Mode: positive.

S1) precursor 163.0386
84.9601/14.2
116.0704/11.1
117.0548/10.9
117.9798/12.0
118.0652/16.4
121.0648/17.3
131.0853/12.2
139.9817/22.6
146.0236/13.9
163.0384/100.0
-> Low-mass fragments fit 116.0704 C5H10NO2+. The spectrum may be mixed. RT 0.8 min. CE 30.

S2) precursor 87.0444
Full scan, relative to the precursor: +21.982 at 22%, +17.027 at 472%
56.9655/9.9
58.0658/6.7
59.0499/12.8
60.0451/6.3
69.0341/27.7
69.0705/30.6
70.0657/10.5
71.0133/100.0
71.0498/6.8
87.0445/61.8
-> Mass differences fit H2O to 69.0341, CO to 59.0499. Low-mass fragments fit 71.0498 C4H7O+, 71.0133 C3H3O2+, 69.0341 C4H5O+, 59.0499 C3H7O+. RT 0.8 min. CE 30.

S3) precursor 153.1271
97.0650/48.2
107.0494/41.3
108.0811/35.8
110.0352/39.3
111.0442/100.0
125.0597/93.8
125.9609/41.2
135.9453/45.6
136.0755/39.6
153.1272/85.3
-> Composition C10H17O+; not identified further. The spectrum may be mixed. RT 0.8 min. CE 30.

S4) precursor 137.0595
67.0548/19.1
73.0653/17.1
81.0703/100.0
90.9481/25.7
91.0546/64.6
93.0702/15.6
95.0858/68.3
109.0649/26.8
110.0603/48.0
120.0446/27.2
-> C8H9O2+; most likely C8H8O2 as [M+H]+. No structure assigned. Estimated probability 0.75. The spectrum may be mixed. RT 0.8 min. CE 30.
Possible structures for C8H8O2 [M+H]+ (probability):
- Phenylacetic acid, O=C(O)Cc1ccccc1 (15%)
- not listed (85%)
Fragment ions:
- 67.0548 C5H7+ (C3H2O2 lost)
- 81.0703 C6H9+ (C2O2 lost)
- 91.0546 C7H7+ (CH2O2 lost)
- 93.0702 C7H9+ (CO2 lost)
- 109.0649 C7H9O+ (CO lost)

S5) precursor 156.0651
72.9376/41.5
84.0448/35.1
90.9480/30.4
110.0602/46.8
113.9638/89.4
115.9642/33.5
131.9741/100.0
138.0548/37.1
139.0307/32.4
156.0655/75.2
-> Ion formula probably C7H10NO3+. This ion alone may not settle the call. The spectrum may be mixed. RT 0.8 min. CE 30.

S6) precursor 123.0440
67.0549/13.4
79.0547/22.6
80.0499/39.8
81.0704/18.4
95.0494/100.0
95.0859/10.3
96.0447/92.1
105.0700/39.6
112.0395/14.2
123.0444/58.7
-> Ion formula probably C7H7O2+. The spectrum may be mixed. RT 0.8 min. CE 30.

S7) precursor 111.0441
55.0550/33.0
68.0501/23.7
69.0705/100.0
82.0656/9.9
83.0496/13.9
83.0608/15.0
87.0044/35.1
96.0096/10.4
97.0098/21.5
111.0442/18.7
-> C6H7O2+; most likely C6H6O2 as [M+H]+. No structure assigned. Much of the strong signal is not assigned to this ion. The spectrum may be mixed. RT 0.8 min. CE 30.

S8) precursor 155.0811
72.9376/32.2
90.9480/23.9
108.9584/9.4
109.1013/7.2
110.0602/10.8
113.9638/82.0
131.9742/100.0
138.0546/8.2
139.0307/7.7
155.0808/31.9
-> Ion formula probably C7H11N2O2+. This ion alone may not settle the call. Much of the strong signal is not assigned to this ion. The spectrum may be mixed. RT 0.8 min. CE 30.

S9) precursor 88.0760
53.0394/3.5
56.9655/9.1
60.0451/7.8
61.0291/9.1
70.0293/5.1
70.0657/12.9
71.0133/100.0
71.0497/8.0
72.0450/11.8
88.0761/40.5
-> Ion formula probably C4H10NO+. The spectrum may be mixed. RT 0.8 min. CE 30.

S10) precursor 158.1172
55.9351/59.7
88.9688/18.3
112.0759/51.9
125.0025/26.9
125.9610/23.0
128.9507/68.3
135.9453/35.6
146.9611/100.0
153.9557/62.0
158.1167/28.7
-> C8H16NO2+; most likely C8H15NO2 as [M+H]+. No structure assigned. Much of the strong signal is not assigned to this ion. The spectrum may be mixed. RT 0.8 min. CE 30.

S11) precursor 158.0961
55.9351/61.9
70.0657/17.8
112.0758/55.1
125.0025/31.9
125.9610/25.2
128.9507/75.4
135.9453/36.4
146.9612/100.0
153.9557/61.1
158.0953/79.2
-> Low-mass fragments fit 70.0657 C4H8N+. Possible markers: 70.0657 (proline immonium). The spectrum may be mixed. RT 0.8 min. CE 30.

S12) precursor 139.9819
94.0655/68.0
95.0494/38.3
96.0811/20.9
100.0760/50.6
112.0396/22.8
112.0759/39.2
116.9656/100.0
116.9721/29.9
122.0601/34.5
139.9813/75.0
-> Not annotated. The spectrum may be mixed. RT 0.8 min. CE 30.

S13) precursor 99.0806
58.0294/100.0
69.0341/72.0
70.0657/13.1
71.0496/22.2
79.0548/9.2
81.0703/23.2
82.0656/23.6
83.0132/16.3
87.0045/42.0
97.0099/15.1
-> Low-mass fragments fit 81.0703 C6H9+, 71.0496 C4H7O+, 70.0657 C4H8N+, 69.0341 C4H5O+. The spectrum may be mixed. RT 0.8 min. CE 30.

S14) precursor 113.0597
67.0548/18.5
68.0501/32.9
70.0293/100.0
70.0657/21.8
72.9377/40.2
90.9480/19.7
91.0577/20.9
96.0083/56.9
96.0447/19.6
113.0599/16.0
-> Low-mass fragments fit 70.0293 C3H4NO+, 68.0501 C4H6N+, 67.0548 C5H7+. The spectrum may be mixed. RT 0.8 min. CE 30.

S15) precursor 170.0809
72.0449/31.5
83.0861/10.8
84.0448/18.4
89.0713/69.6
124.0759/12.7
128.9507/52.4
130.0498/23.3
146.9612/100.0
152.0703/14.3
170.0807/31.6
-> Composition C8H12NO3+; not identified further. This ion alone may not settle the call. The spectrum may be mixed. RT 0.8 min. CE 30.

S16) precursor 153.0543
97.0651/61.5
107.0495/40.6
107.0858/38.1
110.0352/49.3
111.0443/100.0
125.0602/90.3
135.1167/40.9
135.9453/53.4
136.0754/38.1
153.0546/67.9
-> C8H9O3+; most likely C8H8O3 as [M+H]+. No structure assigned. The spectrum may be mixed. RT 0.8 min. CE 30.

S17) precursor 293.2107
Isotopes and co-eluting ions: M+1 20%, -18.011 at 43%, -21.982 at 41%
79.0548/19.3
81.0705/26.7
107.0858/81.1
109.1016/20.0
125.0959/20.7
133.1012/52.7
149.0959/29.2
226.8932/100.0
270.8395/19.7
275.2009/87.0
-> C18H29O3+; most likely C18H28O3 as [M+H]+. No structure assigned. Estimated probability 0.84. RT 0.8 min. CE 30.
Fragment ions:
- 79.0548 C6H7+
- 81.0705 C6H9+
- 107.0858 C8H11+ (C10H18O3 lost)
- 109.1016 C8H13+ (C10H16O3 lost)
- 125.0959 C8H13O+ (C10H16O2 lost)
- 133.1012 C10H13+ (C8H16O3 lost)
- 149.0959 C10H13O+ (C8H16O2 lost)
- 275.2009 C18H27O2+ (H2O lost)

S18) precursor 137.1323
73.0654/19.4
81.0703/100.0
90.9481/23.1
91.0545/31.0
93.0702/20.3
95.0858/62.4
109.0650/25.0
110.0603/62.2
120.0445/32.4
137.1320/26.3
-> Composition C10H17+; not identified further. The spectrum may be mixed. RT 0.8 min. CE 30.

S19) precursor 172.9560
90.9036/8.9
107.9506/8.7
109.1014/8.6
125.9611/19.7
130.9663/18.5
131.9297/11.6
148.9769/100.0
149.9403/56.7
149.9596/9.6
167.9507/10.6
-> Reads as inorganic or metal-containing ion. Estimated probability 0.80. The spectrum may be mixed. RT 0.8 min. CE 30.

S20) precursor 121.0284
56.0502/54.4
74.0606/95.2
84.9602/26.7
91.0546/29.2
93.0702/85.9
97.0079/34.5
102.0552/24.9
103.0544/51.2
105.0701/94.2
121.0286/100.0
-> Ion formula probably C7H5O2+. This spectrum alone may not be enough to confirm it. The spectrum may be mixed. RT 0.8 min. CE 30.

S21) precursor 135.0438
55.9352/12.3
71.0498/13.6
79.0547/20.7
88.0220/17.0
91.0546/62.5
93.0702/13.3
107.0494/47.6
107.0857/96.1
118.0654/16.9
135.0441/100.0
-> Composition C8H7O2+; not identified further. The spectrum may be mixed. RT 0.8 min. CE 30.

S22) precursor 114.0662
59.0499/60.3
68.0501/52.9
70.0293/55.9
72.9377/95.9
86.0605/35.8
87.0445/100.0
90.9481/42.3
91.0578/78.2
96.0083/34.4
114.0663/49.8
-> Ion formula probably C4H8N3O+. This spectrum alone may not be enough to confirm it. The spectrum may be mixed. RT 0.8 min. CE 30.

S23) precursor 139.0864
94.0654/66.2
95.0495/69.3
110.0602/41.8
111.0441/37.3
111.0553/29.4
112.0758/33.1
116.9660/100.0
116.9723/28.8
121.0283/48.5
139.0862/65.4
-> Ion formula probably C7H11N2O+. Estimated probability 0.78. The spectrum may be mixed. RT 0.8 min. CE 30.
Fragment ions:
- 94.0654 C6H8N+ (CH3NO lost)
- 95.0495 C6H7O+ (CH4N2 lost)
- 110.0602 C6H8NO+ (CH3N lost)
- 111.0553 C5H7N2O+ (C2H4 lost)
- 112.0758 C6H10NO+ (HCN lost)
- 139.0862 C7H11N2O+ precursor

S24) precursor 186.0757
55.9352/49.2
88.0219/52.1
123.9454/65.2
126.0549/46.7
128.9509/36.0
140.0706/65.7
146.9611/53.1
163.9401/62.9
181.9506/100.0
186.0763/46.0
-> Ion formula probably C8H12NO4+. Much of the strong signal is not assigned to this ion. The spectrum may be mixed. RT 0.8 min. CE 30.

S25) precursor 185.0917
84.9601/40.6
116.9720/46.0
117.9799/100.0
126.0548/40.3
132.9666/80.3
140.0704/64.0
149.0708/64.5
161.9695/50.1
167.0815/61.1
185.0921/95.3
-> Ion formula probably C8H13N2O3+. The spectrum may be mixed. RT 0.9 min. CE 30.

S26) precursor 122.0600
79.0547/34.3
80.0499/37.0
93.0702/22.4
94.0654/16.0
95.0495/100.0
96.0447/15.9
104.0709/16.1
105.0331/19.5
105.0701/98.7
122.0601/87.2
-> Ion formula probably C7H8NO+. Estimated probability 0.81. The spectrum may be mixed. RT 0.9 min. CE 30.
Fragment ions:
- 79.0547 C6H7+ (HNCO lost)
- 80.0499 C5H6N+ (C2H2O lost)
- 94.0654 C6H8N+ (CO lost)
- 95.0495 C6H7O+ (HCN lost)
- 96.0447 C5H6NO+ (C2H2 lost)
- 105.0331 C7H5O+ (NH3 lost)
- 122.0601 C7H8NO+ precursor

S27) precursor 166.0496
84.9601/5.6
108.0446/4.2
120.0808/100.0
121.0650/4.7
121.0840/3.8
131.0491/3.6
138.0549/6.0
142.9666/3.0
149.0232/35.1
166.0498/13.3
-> Ion formula probably C8H8NO3+. Much of the strong signal is not assigned to this ion. The spectrum may be mixed. RT 0.9 min. CE 30.

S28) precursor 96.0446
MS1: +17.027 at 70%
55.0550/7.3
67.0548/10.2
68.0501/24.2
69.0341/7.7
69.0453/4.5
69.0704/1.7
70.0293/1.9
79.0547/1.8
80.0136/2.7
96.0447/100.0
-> Ion formula probably C5H6NO+. Estimated probability 0.57. RT 0.9 min. CE 30.
Fragment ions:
- 68.0501 C4H6N+ (CO lost)
- 69.0341 C4H5O+ (HCN lost)
- 70.0293 C3H4NO+ (C2H2 lost)
- 80.0136 C4H2NO+ (CH4 lost)
- 96.0447 C5H6NO+ precursor

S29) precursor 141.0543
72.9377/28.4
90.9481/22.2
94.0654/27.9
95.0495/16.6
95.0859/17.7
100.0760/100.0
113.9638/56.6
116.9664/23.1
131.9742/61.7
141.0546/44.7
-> Low-mass fragments fit 95.0495 C6H7O+. The spectrum may be mixed. RT 0.9 min. CE 30.

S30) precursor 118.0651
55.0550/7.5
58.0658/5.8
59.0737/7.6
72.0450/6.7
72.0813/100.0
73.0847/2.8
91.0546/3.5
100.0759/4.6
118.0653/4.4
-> Composition C8H8N+; not identified further. The spectrum may be mixed. RT 0.9 min. CE 30.

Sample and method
Species: Mus musculus
Mass spectrometer: Thermo Q Exactive Orbitrap
Time: day 21 after surgery
Method: positive mode
Strain: C57BL/6
Treatment: sham surgery
Material: kidney
Dataset: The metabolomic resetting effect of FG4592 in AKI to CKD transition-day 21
